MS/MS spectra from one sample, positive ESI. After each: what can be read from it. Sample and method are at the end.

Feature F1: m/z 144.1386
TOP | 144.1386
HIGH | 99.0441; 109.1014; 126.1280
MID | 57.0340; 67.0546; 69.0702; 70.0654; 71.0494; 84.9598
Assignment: Fragments: 126.1280 C8H16N+, 109.1014 C8H13+. Likely formula C8H17NO ([M+H]+, ion C8H18NO+). (p = 0.80). It comes off at 122 s.

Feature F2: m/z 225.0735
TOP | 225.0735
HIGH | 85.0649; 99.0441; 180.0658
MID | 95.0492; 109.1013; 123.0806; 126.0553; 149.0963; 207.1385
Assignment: Fragment formulas: 123.0806 C8H11O+, 99.0441 C5H7O2+, 85.0649 C5H9O+. Ion formula probably C9H14NaO5+. (p = 0.64). It comes off at 120 s.

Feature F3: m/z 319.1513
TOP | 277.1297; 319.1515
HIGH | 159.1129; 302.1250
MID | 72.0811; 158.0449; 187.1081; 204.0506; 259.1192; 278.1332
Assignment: Ion formula probably C14H19N6O3+. A better scan would help confirm this. (p = 0.75). It comes off at 121 s.

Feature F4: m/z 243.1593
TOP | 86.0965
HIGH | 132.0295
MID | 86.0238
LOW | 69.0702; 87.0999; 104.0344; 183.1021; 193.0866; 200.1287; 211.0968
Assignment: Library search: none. No formula scored well. Low-mass fragments fit 86.0965 C5H12N+, 69.0702 C5H9+. Commonly read as 86.0965 (leucine or isoleucine immonium), though other structures fit. It comes off at 119 s.

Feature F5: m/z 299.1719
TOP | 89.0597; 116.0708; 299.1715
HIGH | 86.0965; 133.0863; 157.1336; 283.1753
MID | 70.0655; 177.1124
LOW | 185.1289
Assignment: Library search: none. Tentative formulas, best first: C13H23N4O4+, score 0.73. The first would be C13H22N4O4 as [M+H]+. Under C13H23N4O4+: fragment formulas: 157.1336 C8H17N2O+, 133.0863 C6H13O3+, 116.0708 C5H10NO2+, 89.0597 C4H9O2+, 86.0965 C5H12N+, 70.0655 C4H8N+. It comes off at 121 s.

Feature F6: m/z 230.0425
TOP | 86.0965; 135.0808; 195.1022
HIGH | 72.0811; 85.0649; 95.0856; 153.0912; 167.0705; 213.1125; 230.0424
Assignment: Ion formula probably C10H9NNaO4+. This ion alone may not settle the call. Some main peaks are unassigned, so the spectrum may be mixed. It comes off at 119 s.

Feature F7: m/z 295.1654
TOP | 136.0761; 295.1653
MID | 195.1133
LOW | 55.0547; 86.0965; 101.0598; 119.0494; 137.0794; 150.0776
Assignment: Main product ions: 195.1133 C10H15N2O2+, 136.0761 C8H10NO+, 101.0598 C5H9O2+. Likely H-Tyr-Leu-OH, CC(C)CC(NC(=O)C(N)Cc1ccc(O)cc1)C(=O)O or a close isomer (C15H22N2O4, [M+H]+). (p = 0.86). It comes off at 122 s.
Structure candidates for C15H22N2O4 [M+H]+, most likely first: H-Tyr-Ile-OH, CCC(C)C(NC(=O)C(N)Cc1ccc(O)cc1)C(=O)O: 0.15; H-Tyr-Leu-OH, CC(C)CC(NC(=O)C(N)Cc1ccc(O)cc1)C(=O)O: 0.09; none of these: 0.76

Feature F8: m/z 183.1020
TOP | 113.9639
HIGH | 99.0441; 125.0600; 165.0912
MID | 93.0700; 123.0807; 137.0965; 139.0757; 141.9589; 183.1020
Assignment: Main product ions: 125.0600 C7H9O2+, 99.0441 C5H7O2+. Likely formula C10H14O3 ([M+H]+, ion C10H15O3+). (p = 0.80). It comes off at 121 s.

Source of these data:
Source: Homo sapiens
Acquired on: Q Exactive
Study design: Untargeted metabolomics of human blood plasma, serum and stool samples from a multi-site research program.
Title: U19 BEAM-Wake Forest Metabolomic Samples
